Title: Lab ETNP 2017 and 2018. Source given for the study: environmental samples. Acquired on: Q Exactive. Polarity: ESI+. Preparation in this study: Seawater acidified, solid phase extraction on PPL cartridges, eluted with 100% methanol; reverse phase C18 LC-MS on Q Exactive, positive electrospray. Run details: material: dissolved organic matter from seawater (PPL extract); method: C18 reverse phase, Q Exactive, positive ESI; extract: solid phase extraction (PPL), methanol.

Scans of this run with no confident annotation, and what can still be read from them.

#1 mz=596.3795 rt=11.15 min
93.070 (191, C7H9+), 95.049 (667, C6H7O+), 95.086 (225, C7H11+), 107.085 (333, C8H11+), 119.086 (232, C9H11+), 121.101 (220, C9H13+), 125.060 (210, C7H9O2+), 133.101 (288, C10H13+), 145.101 (224, C11H13+), 147.117 (221, C11H15+), 159.117 (300, C12H15+), 165.127 (202, C11H17O+), 177.128 (377, C12H17O+), 183.102 (383, C10H15O3+), 187.111 (225, C13H15O+), 193.122 (692, C12H17O2+), 195.138 (234, C12H19O2+), 205.123 (579, C13H17O2+), 221.117 (260, C13H17O3+), 225.148 (244, C13H21O3+), 227.127 (391), 245.153 (197, C16H21O2+), 253.143 (393, C14H21O4+), 255.159 (697, C14H23O4+), 261.148 (493, C16H21O3+), 305.174 (295, C18H25O4+), 359.223 (237), 529.316 (999, C31H45O7+ loss of CH9NO2)
Annotation: Likely formula C32H50O9 ([M+NH4]+, ion C32H54NO9+). Estimated probability 0.84.

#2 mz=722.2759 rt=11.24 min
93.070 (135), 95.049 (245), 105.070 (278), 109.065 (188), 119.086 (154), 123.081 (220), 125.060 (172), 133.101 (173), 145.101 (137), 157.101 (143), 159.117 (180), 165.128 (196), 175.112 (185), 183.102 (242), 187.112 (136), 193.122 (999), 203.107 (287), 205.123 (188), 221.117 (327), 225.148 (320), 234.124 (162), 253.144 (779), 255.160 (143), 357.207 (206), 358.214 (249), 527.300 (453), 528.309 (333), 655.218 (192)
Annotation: Low-mass fragments fit 165.128 C11H17O+, 159.117 C12H15+, 157.101 C12H13+, 145.101 C11H13+, 133.101 C10H13+, 125.060 C7H9O2+, 123.081 C8H11O+, 119.086 C9H11+, 109.065 C7H9O+, 105.070 C8H9+, 95.049 C6H7O+, 93.070 C7H9+. No formula scored well. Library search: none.

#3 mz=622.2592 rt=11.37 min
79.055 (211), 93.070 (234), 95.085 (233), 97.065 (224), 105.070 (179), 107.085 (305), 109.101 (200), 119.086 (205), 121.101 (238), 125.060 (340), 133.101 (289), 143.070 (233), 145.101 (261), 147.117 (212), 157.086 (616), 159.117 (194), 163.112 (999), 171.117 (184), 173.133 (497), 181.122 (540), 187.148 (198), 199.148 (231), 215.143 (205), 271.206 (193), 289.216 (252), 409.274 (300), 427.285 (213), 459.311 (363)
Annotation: Low-mass fragments fit 173.133 C13H17+, 171.117 C13H15+, 163.112 C11H15O+, 159.117 C12H15+, 157.086 C8H13O3+, 147.117 C11H15+, 145.101 C11H13+, 143.070 C7H11O3+, 133.101 C10H13+, 125.060 C7H9O2+, 121.101 C9H13+, 119.086 C9H11+, 109.101 C8H13+, 107.085 C8H11+, 105.070 C8H9+, 97.065 C6H9O+, 95.085 C7H11+, 93.070 C7H9+, 79.055 C6H7+. No formula scored well. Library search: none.

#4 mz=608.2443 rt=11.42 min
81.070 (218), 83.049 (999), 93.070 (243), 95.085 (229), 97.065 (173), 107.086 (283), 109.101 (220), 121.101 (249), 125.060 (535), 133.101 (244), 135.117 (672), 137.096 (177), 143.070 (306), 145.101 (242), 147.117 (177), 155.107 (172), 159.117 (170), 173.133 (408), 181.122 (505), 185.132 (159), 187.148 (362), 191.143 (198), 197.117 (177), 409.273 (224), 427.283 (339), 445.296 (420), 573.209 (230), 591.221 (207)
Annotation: Precursor loses H2O + NH3 to 573.209. Ranked ion formulas (unconfirmed): C28H38N3O12+ (score 0.64, explains 94%). Assuming C28H38N3O12+: peaks explained: 591.221 C28H35N2O12+, 573.209 C28H33N2O11+, 197.117 C11H17O3+, 191.143 C13H19O+, 187.148 C14H19+, 185.132 C14H17+, 181.122 C11H17O2+, 173.133 C13H17+, 159.117 C12H15+, 155.107 C9H15O2+, 147.117 C11H15+, 145.101 C11H13+, 143.070 C7H11O3+, 137.096 C9H13O+, 135.117 C10H15+, 133.101 C10H13+, 125.060 C7H9O2+, 121.101 C9H13+, 109.101 C8H13+, 107.086 C8H11+, 97.065 C6H9O+, 95.085 C7H11+, 93.070 C7H9+, 83.049 C5H7O+, 81.070 C6H9+. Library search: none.

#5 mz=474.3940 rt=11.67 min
81.070 (396, C6H9+), 83.086 (252, C6H11+), 93.070 (283, C7H9+), 95.085 (510, C7H11+), 105.070 (294, C8H9+), 107.086 (757, C8H11+), 109.101 (567, C8H13+), 111.044 (326, C6H7O2+), 115.075 (232, C6H11O2+), 119.086 (408, C9H11+), 121.101 (408, C9H13+), 123.117 (269, C9H15+), 125.096 (383, C8H13O+), 133.101 (330, C10H13+), 135.080 (495, C9H11O+), 135.116 (243, C10H15+), 143.070 (367, C7H11O3+), 143.107 (210, C8H15O2+), 145.101 (219, C11H13+), 147.117 (299, C11H15+), 157.101 (203, C12H13+), 159.117 (324, C12H15+), 161.081 (999), 161.132 (188, C12H17+), 163.149 (175, C12H19+), 171.117 (300, C13H15+), 173.133 (244, C13H17+), 175.148 (205, C13H19+)
Annotation: Likely formula C30H48O3 ([M+NH4]+, ion C30H52NO3+). Class: Prenol lipids. Estimated probability 0.86.

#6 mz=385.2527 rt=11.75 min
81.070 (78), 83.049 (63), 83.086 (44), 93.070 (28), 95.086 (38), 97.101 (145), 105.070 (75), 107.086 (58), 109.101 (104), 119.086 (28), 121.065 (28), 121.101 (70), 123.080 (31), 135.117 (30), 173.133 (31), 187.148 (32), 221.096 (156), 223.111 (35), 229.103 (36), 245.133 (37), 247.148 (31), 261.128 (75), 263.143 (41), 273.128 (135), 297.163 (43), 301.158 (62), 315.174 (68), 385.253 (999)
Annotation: Low-mass fragments fit 135.117 C10H15+, 123.080 C8H11O+, 121.101 C9H13+, 121.065 C8H9O+, 119.086 C9H11+, 109.101 C8H13+, 107.086 C8H11+, 105.070 C8H9+, 97.101 C7H13+, 95.086 C7H11+, 93.070 C7H9+, 83.086 C6H11+, 83.049 C5H7O+, 81.070 C6H9+. No formula scored well. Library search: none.

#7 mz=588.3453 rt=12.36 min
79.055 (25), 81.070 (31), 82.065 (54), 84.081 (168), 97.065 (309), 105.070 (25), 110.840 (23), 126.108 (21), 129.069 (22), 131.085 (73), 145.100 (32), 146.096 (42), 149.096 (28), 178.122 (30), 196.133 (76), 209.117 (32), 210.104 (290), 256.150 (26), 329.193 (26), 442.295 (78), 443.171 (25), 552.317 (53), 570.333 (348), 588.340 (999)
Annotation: Low-mass fragments fit 149.096 C10H13O+, 146.096 C10H12N+, 131.085 C10H11+, 105.070 C8H9+, 97.065 C6H9O+, 84.081 C5H10N+, 82.065 C5H8N+, 81.070 C6H9+, 79.055 C6H7+. Possible markers: 84.081 (lysine or pipecolate immonium). No formula scored well. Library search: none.

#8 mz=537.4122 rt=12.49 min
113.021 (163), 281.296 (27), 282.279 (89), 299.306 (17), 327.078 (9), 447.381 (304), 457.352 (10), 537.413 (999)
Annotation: No formula scored well. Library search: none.
